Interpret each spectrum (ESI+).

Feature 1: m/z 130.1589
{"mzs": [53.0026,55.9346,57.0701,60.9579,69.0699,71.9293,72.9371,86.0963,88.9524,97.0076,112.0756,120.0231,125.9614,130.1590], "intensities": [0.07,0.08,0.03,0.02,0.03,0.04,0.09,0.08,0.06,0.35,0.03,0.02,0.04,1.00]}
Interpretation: Tentative composition C8H20N+. This scan alone may not settle the call. RT = 4.9 min

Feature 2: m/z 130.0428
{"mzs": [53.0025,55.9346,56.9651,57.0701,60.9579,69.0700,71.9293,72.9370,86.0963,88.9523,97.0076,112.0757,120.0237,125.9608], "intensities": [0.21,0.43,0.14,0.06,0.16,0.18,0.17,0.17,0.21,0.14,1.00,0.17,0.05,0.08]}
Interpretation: By mass alone: 69.0700 C5H9+. RT = 4.9 min

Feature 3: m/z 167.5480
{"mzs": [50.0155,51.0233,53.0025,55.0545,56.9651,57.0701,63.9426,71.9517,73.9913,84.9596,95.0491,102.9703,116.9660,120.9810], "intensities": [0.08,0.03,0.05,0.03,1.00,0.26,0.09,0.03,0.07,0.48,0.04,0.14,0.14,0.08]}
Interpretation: Likely inorganic or metal-containing ion. Confidence 0.80. RT = 4.9 min

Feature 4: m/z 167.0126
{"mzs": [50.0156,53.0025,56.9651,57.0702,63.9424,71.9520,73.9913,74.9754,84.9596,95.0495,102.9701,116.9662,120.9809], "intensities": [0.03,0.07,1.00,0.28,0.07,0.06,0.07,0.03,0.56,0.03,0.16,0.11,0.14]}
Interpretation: Likely inorganic or metal-containing ion. Confidence 0.80. RT = 4.9 min

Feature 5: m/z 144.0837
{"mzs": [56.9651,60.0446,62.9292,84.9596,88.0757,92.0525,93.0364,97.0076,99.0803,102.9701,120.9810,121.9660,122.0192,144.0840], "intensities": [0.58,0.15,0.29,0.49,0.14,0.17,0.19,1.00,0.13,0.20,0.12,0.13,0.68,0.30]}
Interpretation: Unassigned. RT = 4.8 min

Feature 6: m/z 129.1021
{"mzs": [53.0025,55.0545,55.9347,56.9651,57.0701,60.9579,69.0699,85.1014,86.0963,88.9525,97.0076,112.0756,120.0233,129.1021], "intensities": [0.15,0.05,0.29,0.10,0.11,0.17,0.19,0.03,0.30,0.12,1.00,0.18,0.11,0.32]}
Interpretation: Ion C6H13N2O+, likely [M+H]+ of C6H12N2O; structure open. Much of the strong signal is not assigned to this ion. RT = 4.8 min

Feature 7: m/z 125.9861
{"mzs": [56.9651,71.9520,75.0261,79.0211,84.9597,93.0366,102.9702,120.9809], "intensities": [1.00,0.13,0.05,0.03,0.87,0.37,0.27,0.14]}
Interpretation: Likely inorganic or metal-containing ion. Confidence 0.80. RT = 4.8 min

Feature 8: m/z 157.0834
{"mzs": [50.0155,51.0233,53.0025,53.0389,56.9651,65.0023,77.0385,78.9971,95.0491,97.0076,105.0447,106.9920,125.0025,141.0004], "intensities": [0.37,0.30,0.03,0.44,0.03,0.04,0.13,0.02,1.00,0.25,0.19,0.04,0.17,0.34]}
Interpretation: Tentative composition C6H14NaO3+. This spectrum alone may not be enough to confirm it. RT = 4.8 min

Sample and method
Sample origin: Homo sapiens
Instrument: Q Exactive
Clinical group: first episode psychosis
Material: plasma
Title: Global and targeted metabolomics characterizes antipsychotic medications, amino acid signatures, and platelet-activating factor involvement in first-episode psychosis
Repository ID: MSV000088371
